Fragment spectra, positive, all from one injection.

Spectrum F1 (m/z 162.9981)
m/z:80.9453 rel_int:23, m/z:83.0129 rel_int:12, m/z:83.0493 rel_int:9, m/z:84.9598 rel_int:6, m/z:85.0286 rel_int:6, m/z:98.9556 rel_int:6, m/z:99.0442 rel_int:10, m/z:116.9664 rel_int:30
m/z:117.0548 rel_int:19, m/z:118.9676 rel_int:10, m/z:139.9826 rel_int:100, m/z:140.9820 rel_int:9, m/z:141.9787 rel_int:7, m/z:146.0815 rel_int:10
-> Reads as inorganic or metal-containing ion. This scan alone may not settle the call. (p = 0.78). Retention 145 s.

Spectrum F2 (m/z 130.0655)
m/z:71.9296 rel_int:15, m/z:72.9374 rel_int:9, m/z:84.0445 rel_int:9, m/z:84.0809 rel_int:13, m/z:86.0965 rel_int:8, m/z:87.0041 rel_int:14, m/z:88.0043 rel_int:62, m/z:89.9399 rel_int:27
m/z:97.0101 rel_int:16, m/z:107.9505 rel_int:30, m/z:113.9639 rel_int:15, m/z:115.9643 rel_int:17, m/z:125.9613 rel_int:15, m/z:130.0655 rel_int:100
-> Composition C9H8N+; not identified further. Possibly formed in the source. Some main peaks are unassigned, so the spectrum may be mixed. Retention 182 s.

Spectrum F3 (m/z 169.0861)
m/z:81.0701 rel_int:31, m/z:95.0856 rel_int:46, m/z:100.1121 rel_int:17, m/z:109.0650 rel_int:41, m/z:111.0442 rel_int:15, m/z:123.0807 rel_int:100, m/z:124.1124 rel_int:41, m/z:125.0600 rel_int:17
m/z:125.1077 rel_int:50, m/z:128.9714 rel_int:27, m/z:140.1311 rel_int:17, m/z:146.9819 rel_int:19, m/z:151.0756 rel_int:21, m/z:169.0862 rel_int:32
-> Likely formula C9H12O3 ([M+H]+, ion C9H13O3+). (p = 0.88). Retention 180 s.
Peak assignments: 81.0701 C6H9+; 95.0856 C7H11+; 109.0650 C7H9O+; 111.0442 C6H7O2+; 123.0807 C8H11O+; 125.0600 C7H9O2+; 151.0756 C9H11O2+; 169.0862 precursor

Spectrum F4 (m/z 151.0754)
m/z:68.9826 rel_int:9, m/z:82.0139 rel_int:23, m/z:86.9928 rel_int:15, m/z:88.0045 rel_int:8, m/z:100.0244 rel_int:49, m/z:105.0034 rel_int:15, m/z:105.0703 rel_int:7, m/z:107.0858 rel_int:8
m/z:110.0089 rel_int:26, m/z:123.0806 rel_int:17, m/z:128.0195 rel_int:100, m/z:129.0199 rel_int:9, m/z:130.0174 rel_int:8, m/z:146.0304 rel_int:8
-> Composition C9H11O2+; not identified further. Possibly formed in the source. Some main peaks are unassigned, so the spectrum may be mixed. Retention 158 s.

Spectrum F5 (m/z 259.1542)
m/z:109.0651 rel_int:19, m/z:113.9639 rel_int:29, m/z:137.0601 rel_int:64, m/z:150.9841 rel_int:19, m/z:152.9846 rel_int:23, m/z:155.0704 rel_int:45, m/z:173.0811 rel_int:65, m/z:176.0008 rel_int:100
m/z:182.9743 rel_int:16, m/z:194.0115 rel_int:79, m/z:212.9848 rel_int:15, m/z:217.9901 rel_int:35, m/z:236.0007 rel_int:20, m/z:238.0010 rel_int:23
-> Low-mass fragments fit 173.0811 C8H13O4+, 155.0704 C8H11O3+, 109.0651 C7H9O+. Retention 171 s.

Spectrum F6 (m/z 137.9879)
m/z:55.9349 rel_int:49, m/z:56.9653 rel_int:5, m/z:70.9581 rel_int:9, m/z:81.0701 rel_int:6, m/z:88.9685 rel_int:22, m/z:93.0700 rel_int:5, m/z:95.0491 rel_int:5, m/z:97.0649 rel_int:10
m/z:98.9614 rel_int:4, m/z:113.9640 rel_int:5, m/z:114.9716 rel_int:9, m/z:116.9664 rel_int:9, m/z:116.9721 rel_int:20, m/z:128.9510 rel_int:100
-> Reads as inorganic or metal-containing ion. (p = 0.80). Retention 152 s.

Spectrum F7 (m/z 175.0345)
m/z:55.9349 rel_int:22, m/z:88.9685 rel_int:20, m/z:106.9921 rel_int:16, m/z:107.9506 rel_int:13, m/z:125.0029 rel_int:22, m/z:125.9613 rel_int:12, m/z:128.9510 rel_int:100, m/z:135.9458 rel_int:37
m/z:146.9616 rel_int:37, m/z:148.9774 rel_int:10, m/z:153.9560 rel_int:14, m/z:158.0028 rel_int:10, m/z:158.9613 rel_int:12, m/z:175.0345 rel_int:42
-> Reads as inorganic or metal-containing ion. This scan alone may not settle the call. (p = 0.78). Retention 147 s.

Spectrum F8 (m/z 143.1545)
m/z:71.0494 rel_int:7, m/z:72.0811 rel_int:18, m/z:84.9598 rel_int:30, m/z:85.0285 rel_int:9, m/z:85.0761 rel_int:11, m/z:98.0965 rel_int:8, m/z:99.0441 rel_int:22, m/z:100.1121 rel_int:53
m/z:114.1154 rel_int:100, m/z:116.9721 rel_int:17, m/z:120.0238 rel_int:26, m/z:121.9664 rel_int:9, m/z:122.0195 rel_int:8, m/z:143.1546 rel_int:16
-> Likely formula C8H18N2 ([M+H]+, ion C8H19N2+). (p = 0.85). Retention 161 s.
Peak assignments: 72.0811 C4H10N+; 85.0761 C4H9N2+; 98.0965 C6H12N+; 100.1121 C6H14N+; 143.1546 precursor

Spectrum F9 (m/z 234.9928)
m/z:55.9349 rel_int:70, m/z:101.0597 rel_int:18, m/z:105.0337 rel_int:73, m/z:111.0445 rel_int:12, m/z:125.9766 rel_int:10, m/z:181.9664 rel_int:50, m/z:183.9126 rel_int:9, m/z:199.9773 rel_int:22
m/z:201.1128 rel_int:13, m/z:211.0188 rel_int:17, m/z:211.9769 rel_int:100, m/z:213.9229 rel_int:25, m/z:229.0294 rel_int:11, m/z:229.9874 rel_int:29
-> Reads as inorganic or metal-containing ion. (p = 0.80). Retention 172 s.

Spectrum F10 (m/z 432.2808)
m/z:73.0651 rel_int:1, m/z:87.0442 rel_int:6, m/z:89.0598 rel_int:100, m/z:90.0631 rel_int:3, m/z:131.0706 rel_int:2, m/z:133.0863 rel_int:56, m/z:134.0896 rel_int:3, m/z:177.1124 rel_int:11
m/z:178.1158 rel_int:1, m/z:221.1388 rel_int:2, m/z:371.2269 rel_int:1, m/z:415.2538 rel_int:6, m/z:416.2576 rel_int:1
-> [M+NH4]+ of C18H38O10, probably Nonaethylene glycol, OCCOCCOCCOCCOCCOCCOCCOCCOCCO. Likely class: Organooxygen compounds. (p = 0.88). Retention 146 s.
Structure candidates for C18H38O10 [M+NH4]+, most likely first: Nonaethylene glycol, OCCOCCOCCOCCOCCOCCOCCOCCOCCO (0.88); something else (0.12)
Peak assignments: 87.0442 C4H7O2+; 89.0598 C4H9O2+ from *CCOCCO; 133.0863 C6H13O3+ from *CCOCCOCCO; 177.1124 C8H17O4+ from *CCOCCOCCOCCO; 415.2538 C18H39O10+

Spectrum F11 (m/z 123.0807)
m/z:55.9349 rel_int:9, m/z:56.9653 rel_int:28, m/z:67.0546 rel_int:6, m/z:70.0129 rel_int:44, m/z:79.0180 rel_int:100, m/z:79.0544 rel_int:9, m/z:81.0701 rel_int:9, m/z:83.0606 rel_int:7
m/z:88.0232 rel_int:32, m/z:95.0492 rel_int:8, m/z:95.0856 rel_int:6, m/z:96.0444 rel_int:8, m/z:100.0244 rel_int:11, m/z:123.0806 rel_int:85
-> Likely formula C8H10O ([M+H]+, ion C8H11O+). Retention 181 s.

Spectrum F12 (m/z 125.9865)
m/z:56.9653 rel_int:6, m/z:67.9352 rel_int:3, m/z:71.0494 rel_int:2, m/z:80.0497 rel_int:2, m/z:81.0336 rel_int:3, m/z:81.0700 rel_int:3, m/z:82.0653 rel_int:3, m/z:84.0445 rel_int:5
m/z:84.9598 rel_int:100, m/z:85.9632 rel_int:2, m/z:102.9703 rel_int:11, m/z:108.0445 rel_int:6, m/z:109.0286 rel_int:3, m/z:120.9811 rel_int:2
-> Probably not a sample metabolite as such: calcium adduct ion, CaC3H4NO2+. (p = 0.65). Retention 163 s.

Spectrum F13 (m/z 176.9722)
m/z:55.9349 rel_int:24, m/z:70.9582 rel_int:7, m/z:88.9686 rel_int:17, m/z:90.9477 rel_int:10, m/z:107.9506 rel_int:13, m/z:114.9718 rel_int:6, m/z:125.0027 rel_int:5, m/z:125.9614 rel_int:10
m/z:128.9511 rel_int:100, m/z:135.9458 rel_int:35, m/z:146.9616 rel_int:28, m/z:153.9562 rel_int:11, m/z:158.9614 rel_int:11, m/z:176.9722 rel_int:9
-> Reads as inorganic or metal-containing ion. (p = 0.80). Retention 152 s.

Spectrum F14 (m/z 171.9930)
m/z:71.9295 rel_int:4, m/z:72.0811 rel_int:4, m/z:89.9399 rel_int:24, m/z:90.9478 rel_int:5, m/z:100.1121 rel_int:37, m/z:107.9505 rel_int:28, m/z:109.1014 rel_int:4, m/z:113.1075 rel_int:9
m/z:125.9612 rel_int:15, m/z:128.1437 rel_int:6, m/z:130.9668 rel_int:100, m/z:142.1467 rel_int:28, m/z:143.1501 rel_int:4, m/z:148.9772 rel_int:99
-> Reads as inorganic or metal-containing ion. (p = 0.80). Retention 175 s.

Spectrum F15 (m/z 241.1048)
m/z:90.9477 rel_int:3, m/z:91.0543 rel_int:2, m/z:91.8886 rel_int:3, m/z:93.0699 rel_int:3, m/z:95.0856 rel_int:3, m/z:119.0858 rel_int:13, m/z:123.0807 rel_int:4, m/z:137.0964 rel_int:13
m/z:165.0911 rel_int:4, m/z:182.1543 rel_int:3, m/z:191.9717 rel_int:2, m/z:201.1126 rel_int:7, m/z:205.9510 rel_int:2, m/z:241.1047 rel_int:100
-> [M+Na]+ of C10H18O5; a weak lead is 4-hydroxydecanedioic acid, O=C(O)CCCCCC(O)CCC(=O)O or something close to it. Likely class: Hydroxy acids and derivatives. Another ion of the same compound would help confirm this. (p = 0.64). Retention 165 s.
Peak assignments: 91.0543 C7H7+; 93.0699 C7H9+; 95.0856 C7H11+; 119.0858 C9H11+; 123.0807 C8H11O+; 137.0964 C9H13O+; 165.0911 C10H13O2+; 201.1126 C10H17O4+; 241.1047 precursor

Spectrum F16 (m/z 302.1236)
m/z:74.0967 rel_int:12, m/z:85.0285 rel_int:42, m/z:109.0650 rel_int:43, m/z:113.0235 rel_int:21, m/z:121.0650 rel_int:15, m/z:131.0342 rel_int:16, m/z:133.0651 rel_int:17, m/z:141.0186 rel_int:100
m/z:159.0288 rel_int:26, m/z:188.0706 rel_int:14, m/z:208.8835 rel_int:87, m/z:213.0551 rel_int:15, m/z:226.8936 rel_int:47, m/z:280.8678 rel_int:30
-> [M+NH4]+ of C13H16O7; probably P-cresol glucuronide, Cc1ccc(OC2OC(C(=O)O)C(O)C(O)C2O)cc1 or a near isomer. Likely class: Organooxygen compounds. (p = 0.80). Retention 152 s.
Structure candidates for C13H16O7 [M+NH4]+, most likely first: P-cresol glucuronide, Cc1ccc(OC2OC(C(=O)O)C(O)C(O)C2O)cc1 (0.19); 3,4,5-trihydroxy-6-(3-methylphenoxy)oxane-2-carboxylic acid, Cc1cccc(OC2OC(C(=O)O)C(O)C(O)C2O)c1 (in silico) (0.03); something else (0.78)
Peak assignments: 85.0285 C4H5O2+; 109.0650 C7H9O+; 113.0235 C5H5O3+; 121.0650 C8H9O+; 131.0342 C5H7O4+; 133.0651 C9H9O+; 141.0186 C6H5O4+; 159.0288 C6H7O5+; 188.0706 C11H10NO2+; 213.0551 C13H9O3+

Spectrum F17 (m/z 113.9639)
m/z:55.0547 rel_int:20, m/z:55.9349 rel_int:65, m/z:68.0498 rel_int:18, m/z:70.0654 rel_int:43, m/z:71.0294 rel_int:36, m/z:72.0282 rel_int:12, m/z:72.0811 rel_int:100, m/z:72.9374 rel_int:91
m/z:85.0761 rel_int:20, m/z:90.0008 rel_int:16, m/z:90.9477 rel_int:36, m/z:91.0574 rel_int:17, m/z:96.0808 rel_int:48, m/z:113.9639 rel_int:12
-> Probably not a sample metabolite as such: iron adduct ion, FeC2H4NO+. This scan alone may not settle the call. (p = 0.95). Retention 150 s.

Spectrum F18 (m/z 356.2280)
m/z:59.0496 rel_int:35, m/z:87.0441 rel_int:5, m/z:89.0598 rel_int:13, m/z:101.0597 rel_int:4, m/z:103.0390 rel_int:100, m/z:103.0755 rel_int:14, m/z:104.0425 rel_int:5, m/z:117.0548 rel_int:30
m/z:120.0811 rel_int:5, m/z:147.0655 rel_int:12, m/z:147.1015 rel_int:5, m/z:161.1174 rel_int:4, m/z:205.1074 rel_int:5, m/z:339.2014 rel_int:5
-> [M+NH4]+ of C15H30O8; a weak lead is CCOC(=O)COCCOCCOCCOCCOCCOC or something close to it. Likely class: Carboxylic acids and derivatives. (p = 0.51). Retention 168 s.
Structure candidates for C15H30O8 [M+NH4]+, most likely first: CCOCCOCCOCCOCCOCCOCC(=O)OC (0.06); CCOC(=O)COCCOCCOCCOCCOCCOC (0.06); something else (0.88)
Peak assignments: 59.0496 C3H7O+; 87.0441 C4H7O2+; 89.0598 C4H9O2+; 103.0390 C4H7O3+; 103.0755 C5H11O2+; 117.0548 C5H9O3+; 147.0655 C6H11O4+; 147.1015 C7H15O3+; 161.1174 C8H17O3+; 339.2014 C15H31O8+

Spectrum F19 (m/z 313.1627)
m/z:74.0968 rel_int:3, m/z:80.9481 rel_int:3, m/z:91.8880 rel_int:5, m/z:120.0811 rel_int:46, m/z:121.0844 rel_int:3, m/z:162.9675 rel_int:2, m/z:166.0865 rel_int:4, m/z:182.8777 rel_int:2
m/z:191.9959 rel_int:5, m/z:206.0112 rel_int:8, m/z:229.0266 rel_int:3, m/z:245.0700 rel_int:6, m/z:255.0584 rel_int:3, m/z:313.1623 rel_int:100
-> Low-mass fragments fit 166.0865 C9H12NO2+, 120.0811 C8H10N+, 74.0968 C4H12N+. Commonly read as 120.0811 (phenylalanine immonium), though other structures fit. Retention 181 s.

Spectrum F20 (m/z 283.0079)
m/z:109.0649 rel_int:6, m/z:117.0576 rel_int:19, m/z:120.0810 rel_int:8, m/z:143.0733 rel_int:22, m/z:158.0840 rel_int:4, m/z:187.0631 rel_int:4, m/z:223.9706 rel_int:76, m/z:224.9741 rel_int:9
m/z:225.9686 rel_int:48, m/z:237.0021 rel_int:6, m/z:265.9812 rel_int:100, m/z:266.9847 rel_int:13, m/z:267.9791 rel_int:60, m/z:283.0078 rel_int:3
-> [M+H]+ of C11H11BrN2O2; a weak lead is 5-Bromo-tryptophan, NC(Cc1c[nH]c2ccc(Br)cc12)C(=O)O or something close to it. Likely class: Indoles and derivatives. (p = 0.51). Retention 157 s.
Structure candidates for C11H11BrN2O2 [M+H]+, most likely first: 2-amino-3-(6-bromo-1H-indol-3-yl)propanoic acid, NC(Cc1c[nH]c2cc(Br)ccc12)C(=O)O (0.28); 5-Bromo-tryptophan, NC(Cc1c[nH]c2ccc(Br)cc12)C(=O)O (0.23); something else (0.49)
Peak assignments: 109.0649 C7H9O+; 117.0576 C8H7N+•; 120.0810 C8H10N+; 143.0733 C10H9N+•; 223.9706 C9H7BrNO+; 237.0021 C10H10BrN2+; 265.9812 C11H9BrNO2+; 283.0078 precursor

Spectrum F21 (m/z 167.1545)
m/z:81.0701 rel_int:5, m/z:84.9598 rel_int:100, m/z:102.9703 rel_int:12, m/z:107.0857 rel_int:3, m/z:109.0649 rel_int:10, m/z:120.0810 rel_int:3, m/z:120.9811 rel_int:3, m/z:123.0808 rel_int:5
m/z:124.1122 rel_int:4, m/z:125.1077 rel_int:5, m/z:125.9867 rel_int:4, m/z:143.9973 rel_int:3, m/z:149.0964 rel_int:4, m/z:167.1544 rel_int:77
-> Tentative composition C10H19N2+. The call may need more than this one scan. Some main peaks are unassigned, so the spectrum may be mixed. Retention 169 s.

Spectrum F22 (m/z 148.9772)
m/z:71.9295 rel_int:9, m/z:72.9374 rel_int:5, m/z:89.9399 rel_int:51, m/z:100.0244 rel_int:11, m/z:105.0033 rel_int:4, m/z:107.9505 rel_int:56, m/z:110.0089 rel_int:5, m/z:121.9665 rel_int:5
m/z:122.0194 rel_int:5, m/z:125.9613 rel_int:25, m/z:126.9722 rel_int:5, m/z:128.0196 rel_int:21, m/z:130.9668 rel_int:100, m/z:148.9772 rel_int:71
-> Reads as inorganic or metal-containing ion. (p = 0.80). Retention 151 s.

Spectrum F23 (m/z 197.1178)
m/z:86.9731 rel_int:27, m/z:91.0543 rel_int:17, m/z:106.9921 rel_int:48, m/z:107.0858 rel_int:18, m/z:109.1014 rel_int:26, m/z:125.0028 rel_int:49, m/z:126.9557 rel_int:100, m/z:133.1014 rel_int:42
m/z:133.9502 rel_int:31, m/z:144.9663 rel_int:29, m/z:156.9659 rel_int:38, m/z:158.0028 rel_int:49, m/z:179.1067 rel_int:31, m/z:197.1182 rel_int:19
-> Tentative composition C11H17O3+. Some main peaks are unassigned, so the spectrum may be mixed. Retention 167 s.

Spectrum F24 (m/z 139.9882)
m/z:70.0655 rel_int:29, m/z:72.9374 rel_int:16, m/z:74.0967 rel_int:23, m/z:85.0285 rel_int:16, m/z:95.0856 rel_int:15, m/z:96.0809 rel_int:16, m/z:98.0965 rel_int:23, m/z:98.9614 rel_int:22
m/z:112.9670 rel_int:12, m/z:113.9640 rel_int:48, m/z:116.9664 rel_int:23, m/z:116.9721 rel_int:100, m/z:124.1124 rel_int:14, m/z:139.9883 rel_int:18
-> Reads as inorganic or metal-containing ion. (p = 0.80). Retention 176 s.

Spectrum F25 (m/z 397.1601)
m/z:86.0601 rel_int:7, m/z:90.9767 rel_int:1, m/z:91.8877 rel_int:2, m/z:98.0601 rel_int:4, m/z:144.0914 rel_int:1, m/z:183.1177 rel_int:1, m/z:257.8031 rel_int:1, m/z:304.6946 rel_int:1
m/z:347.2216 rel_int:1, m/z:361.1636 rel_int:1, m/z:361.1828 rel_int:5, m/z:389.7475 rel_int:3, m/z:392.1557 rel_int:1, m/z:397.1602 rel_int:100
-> Mass differences fit HCl to 361.1828. Low-mass fragments fit 98.0601 C5H8NO+, 86.0601 C4H8NO+. Retention 160 s.

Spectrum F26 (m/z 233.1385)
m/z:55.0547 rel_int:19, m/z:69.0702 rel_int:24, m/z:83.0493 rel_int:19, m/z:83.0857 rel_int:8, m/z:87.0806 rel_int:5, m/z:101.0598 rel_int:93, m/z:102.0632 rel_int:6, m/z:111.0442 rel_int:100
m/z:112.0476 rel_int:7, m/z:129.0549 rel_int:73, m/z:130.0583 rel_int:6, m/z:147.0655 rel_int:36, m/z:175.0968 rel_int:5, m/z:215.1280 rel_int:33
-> [M+H]+ of C11H20O5; best candidate, uncertain: neopentyl glycol adipate, CC(C)(CO)COC(=O)CCCCC(=O)O. Likely class: Hydroxy acids and derivatives. (p = 0.51). Retention 180 s.
Structure candidates for C11H20O5 [M+H]+, most likely first: neopentyl glycol adipate, CC(C)(CO)COC(=O)CCCCC(=O)O (0.51); 6-(3-hydroxypentoxy)-6-oxohexanoic acid, CCC(O)CCOC(=O)CCCCC(=O)O (0.04); something else (0.45)
Peak assignments: 55.0547 C4H7+; 69.0702 C5H9+; 83.0493 C5H7O+; 83.0857 C6H11+; 87.0806 C5H11O+; 101.0598 C5H9O2+; 111.0442 C6H7O2+; 129.0549 C6H9O3+; 147.0655 C6H11O4+; 175.0968 C8H15O4+; 215.1280 C11H19O4+

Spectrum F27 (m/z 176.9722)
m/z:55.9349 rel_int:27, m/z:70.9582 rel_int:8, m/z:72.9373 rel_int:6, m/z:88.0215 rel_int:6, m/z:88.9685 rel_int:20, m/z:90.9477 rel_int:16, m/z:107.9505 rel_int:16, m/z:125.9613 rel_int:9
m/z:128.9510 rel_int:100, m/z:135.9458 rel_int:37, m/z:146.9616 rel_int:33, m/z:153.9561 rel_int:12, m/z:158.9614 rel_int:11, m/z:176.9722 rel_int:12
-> Reads as inorganic or metal-containing ion. (p = 0.80). Retention 176 s.

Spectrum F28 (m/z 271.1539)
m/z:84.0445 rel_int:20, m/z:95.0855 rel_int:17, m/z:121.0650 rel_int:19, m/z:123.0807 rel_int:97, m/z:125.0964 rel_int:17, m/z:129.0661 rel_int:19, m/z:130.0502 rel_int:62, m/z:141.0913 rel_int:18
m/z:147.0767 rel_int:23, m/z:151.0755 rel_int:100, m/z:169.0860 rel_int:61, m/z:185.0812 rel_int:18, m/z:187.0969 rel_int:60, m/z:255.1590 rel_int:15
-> Likely formula C14H22O5 ([M+H]+, ion C14H23O5+). This scan alone may not settle the call. (p = 0.88). Retention 180 s.
Peak assignments: 95.0855 C7H11+; 121.0650 C8H9O+; 123.0807 C8H11O+; 125.0964 C8H13O+; 141.0913 C8H13O2+; 151.0755 C9H11O2+; 169.0860 C9H13O3+; 185.0812 C9H13O4+; 187.0969 C9H15O4+

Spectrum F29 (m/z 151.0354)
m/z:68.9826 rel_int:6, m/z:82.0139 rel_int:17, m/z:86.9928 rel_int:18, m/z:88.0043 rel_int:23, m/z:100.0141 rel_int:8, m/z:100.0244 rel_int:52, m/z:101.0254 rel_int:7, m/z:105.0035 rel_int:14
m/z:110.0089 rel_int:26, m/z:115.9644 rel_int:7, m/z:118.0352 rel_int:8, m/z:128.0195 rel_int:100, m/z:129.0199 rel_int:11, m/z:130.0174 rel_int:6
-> Probably not a sample metabolite as such: magnesium adduct ion, MgC5H7N2O2+. (p = 0.79). Retention 150 s.

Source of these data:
Organism: Homo sapiens
Mass spectrometer: Q Exactive
Study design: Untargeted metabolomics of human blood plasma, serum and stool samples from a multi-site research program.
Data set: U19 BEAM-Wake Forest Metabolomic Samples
Tags: Serum, Plasma, Fecal
